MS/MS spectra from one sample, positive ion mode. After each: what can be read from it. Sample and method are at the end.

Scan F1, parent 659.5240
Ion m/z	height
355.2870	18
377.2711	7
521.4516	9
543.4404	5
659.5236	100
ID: Ion formula C39H72NaO6+; adduct and structure open. A better scan would help confirm this. tR 10.4 min.

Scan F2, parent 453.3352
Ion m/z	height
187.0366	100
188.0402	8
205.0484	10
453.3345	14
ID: Ion formula probably C28H46NaO3+. Confidence 0.58. tR 10.6 min.
Structure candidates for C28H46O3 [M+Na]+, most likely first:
- Cc1c(O)cc2c(c1C=O)OC(C)(CCCC(C)CCCC(C)CCCC(C)C)CC2 (0.11)
- Cc1cc(O)c(C=O)c2c1OC(C)(CCCC(C)CCCC(C)CCCC(C)C)CC2 (0.10)
- CC(=O)c1c(O)ccc2c1OC(C)(CCCC(C)CCCC(C)CCCC(C)C)CC2 (0.06)
- CC(=O)c1cc2c(cc1O)OC(C)(CCCC(C)CCCC(C)CCCC(C)C)CC2 (0.04)
- none of these (0.69)
Assigned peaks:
- 453.3345: C28H46NaO3+ precursor
- 187.0366: C9H8NaO3+

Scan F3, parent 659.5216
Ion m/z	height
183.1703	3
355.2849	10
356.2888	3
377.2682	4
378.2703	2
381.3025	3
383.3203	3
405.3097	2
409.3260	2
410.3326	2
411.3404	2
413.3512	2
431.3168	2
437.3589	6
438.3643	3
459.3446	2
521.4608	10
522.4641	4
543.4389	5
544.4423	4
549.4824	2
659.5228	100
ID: Ion formula C39H72NaO6+; adduct and structure open. Class: Glycerolipids. Confidence 0.99. tR 10.5 min.
Assigned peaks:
- 659.5228: C39H72NaO6+ precursor
- 543.4389: C33H60NaO4+
- 459.3446: C27H48NaO4+
- 411.3404: C23H48NaO4+
- 409.3260: C23H46NaO4+
- 377.2682: C23H37O4+
- 355.2849: C21H39O4+

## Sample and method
Source given for the study: food metagenome
Acquired on: maXis
Preparation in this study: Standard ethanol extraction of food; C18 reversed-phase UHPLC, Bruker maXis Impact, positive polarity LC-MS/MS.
Extract: ethanol
Method: C18 RP-UHPLC, positive polarity, maXis Impact
Material: food
Dataset: GFOP - Food - Plate9 complex
Keywords: Global FoodOmics, GFOP, food, complex, metabolome, microbiome
MassIVE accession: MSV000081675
